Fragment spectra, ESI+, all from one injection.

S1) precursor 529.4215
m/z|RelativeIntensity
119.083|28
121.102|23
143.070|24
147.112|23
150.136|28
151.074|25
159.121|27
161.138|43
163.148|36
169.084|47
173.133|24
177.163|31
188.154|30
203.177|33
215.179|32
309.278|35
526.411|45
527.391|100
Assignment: By mass alone: 173.133 C13H17+, 163.148 C12H19+, 161.138 C6H17N4O+, 147.112 C6H15N2O2+, 121.102 C9H13+. RT 9.0 min.

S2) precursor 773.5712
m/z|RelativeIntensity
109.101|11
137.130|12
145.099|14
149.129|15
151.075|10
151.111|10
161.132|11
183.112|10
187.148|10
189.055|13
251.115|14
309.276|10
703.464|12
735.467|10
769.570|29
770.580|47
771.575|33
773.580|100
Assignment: By mass alone: 161.132 C12H17+, 109.101 C8H13+. RT 9.4 min.

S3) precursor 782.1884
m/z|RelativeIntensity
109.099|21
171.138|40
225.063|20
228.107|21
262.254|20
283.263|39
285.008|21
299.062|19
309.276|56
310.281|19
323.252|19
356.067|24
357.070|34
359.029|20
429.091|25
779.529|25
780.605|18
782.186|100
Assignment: By mass alone: 171.138 C10H19O2+. RT 9.0 min.

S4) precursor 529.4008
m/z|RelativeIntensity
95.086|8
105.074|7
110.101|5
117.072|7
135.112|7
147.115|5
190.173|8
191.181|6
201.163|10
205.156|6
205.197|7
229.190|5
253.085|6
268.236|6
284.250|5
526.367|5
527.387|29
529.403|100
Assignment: By mass alone: 135.112 C5H15N2O2+, 95.086 C7H11+. RT 9.3 min.

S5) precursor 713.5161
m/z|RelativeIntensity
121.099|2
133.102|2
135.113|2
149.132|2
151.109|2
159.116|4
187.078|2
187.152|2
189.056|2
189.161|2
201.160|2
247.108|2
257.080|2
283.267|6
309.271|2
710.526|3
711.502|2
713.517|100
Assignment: By mass alone: 149.132 C11H17+. RT 9.1 min.

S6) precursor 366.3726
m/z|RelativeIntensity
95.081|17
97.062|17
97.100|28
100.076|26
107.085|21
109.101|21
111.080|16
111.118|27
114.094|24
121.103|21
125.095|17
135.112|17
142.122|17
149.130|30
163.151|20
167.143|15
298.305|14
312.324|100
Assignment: Likely the lipid FA 24:1 amide (C24H47NO, [M+H]+). RT 8.9 min.
Fragment ions: 312.324 = C20H42NO+ (C4H6 lost) | 167.143 = C11H19O+ | 142.122 = C8H16NO+ | 125.095 = C8H13O+ | 111.118 = C8H15+ | 111.080 = C7H11O+ | 109.101 = C8H13+ | 107.085 = C8H11+ | 100.076 = C5H10NO+ | 97.100 = C7H13+

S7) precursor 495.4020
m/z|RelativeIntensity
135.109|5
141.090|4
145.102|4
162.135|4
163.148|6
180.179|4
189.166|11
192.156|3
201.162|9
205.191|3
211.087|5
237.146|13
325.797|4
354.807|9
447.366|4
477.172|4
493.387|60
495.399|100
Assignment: By mass alone: 163.148 C12H19+, 145.102 C11H13+. RT 9.2 min.

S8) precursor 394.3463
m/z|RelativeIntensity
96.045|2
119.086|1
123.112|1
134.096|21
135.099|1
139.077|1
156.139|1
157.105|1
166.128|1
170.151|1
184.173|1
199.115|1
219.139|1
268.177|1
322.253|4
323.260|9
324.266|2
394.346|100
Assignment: [M+H]+ of C28H43N, probably DODPA, CC(C)(C)CC(C)(C)c1ccc(Nc2ccc(C(C)(C)CC(C)(C)C)cc2)cc1. Likely class: Benzene and substituted derivatives. A better scan would help confirm this. RT 9.0 min.
Chance of each structure for C28H43N [M+H]+: 0.76 DODPA, CC(C)(C)CC(C)(C)c1ccc(Nc2ccc(C(C)(C)CC(C)(C)C)cc2)cc1 | 0.24 other
Fragment ions: 394.346 = precursor | 322.253 = C23H32N+ (piece *C(C)(C)c1ccc(Nc2ccc(C(C)(C)CC(C)(C)C)cc2)cc1) | 134.096 = C9H12N+ | 119.086 = C9H11+

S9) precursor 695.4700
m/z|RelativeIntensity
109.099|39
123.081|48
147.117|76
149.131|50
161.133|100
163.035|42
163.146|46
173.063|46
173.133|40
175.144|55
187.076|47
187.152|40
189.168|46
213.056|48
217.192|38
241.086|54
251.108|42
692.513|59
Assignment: By mass alone: 173.133 C13H17+, 161.133 C12H17+, 147.117 C11H15+. RT 9.3 min.

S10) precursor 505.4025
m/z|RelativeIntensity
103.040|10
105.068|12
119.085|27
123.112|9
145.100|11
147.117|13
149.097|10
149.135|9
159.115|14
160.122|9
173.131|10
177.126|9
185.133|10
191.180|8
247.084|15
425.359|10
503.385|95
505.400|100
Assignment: By mass alone: 147.117 C11H15+, 119.085 C9H11+. RT 8.9 min.

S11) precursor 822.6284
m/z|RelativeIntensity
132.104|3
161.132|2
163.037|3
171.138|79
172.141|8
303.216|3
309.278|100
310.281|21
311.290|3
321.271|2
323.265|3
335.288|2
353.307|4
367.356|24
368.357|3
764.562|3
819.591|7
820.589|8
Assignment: Best ion formula, uncertain: C44H88NO12+. RT 9.1 min.
Fragment ions: 367.356 = C24H47O2+ | 309.278 = C20H37O2+ | 171.138 = C10H19O2+

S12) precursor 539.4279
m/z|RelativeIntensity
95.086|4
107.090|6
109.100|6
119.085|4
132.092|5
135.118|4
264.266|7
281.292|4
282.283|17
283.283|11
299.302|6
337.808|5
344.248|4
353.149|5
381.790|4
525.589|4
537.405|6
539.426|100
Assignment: Best ion formula, uncertain: C32H59O6+. The call may need more than this one scan. RT 9.2 min.

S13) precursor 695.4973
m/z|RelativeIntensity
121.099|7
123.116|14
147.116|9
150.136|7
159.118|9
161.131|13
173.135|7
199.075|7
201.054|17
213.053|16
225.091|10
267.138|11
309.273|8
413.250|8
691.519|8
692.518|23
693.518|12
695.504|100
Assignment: By mass alone: 159.118 C12H15+, 123.116 C9H15+. RT 9.3 min.

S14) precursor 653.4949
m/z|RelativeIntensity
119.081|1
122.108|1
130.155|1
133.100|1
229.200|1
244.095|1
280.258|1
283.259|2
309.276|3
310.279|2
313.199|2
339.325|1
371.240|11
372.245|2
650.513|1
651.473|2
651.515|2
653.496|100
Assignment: Unassigned. RT 9.0 min.

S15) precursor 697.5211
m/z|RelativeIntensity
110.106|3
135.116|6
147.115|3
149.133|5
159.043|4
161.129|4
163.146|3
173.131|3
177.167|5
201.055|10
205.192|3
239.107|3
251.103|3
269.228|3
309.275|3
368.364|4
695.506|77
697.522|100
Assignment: By mass alone: 149.133 C11H17+, 135.116 C10H15+. Candidate ion formulas, none certain: C38H74NaO9+ (80% of fragment height). RT 9.2 min.

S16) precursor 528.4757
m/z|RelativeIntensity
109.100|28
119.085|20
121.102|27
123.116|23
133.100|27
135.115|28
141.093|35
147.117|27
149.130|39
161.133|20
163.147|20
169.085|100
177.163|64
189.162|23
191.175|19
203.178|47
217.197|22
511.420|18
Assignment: By mass alone: 161.133 C12H17+, 147.117 C11H15+, 123.116 C9H15+, 121.102 C9H13+. RT 8.9 min.

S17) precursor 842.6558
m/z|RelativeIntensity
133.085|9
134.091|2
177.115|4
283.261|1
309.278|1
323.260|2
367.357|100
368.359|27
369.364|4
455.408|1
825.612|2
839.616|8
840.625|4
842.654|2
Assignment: Best ion formula, uncertain: C44H92NO13+. RT 9.1 min.
Fragment ions: 842.654 = precursor | 367.357 = C24H47O2+

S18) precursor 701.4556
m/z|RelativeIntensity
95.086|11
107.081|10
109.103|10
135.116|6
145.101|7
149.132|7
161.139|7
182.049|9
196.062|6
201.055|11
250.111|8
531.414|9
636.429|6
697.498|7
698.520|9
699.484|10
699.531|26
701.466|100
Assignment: By mass alone: 161.139 C6H17N4O+, 149.132 C11H17+, 145.101 C11H13+, 107.081 C3H11N2O2+, 95.086 C7H11+. RT 9.3 min.

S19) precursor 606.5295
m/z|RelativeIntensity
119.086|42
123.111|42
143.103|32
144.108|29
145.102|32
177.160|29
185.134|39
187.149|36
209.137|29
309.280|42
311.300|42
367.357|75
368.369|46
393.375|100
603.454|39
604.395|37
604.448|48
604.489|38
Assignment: By mass alone: 145.102 C11H13+, 119.086 C9H11+. RT 9.2 min.

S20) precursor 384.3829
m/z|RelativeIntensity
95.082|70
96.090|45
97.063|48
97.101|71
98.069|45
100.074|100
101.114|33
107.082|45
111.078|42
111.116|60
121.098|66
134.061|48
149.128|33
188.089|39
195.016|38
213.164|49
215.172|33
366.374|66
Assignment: Best ion formula, uncertain: C24H50NO2+. Much of the strong signal is not assigned to this ion. RT 9.0 min.

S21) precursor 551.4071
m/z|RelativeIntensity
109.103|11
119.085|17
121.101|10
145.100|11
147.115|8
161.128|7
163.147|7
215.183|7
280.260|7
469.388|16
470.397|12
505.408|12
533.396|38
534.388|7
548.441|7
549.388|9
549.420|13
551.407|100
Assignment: Mass differences fit H2O to 533.396. By mass alone: 121.101 C9H13+, 119.085 C9H11+. RT 8.9 min.

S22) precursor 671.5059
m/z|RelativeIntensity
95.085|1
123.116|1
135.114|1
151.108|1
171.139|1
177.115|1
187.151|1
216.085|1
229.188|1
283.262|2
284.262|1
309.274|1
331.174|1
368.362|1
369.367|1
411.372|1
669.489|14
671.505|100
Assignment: By mass alone: 171.139 C10H19O2+, 95.085 C7H11+. RT 9.2 min.

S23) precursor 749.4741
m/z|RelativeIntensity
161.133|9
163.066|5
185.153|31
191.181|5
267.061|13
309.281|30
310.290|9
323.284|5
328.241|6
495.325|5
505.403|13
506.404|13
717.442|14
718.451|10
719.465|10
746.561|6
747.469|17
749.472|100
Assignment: Mass differences fit CH2O to 719.465. By mass alone: 161.133 C12H17+. RT 9.3 min.

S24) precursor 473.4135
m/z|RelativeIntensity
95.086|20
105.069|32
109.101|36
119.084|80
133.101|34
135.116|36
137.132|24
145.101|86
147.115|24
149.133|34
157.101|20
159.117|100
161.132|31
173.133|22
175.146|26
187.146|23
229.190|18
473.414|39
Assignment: By mass alone: 173.133 C13H17+, 161.132 C12H17+, 159.117 C12H15+, 157.101 C12H13+, 149.133 C11H17+, 145.101 C11H13+, 137.132 C10H17+, 135.116 C10H15+, 133.101 C10H13+, 95.086 C7H11+. RT 9.4 min.

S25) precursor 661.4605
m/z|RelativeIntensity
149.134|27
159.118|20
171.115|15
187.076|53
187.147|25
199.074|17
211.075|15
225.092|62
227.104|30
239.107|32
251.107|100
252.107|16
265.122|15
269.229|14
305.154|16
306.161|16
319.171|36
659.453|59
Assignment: Unknown. RT 9.3 min.

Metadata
Sample origin: Actinomycetes
Preparation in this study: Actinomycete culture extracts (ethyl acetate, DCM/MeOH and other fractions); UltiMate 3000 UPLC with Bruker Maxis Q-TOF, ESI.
Project: T ISH SEVEN STRAIN MODELLING
Repository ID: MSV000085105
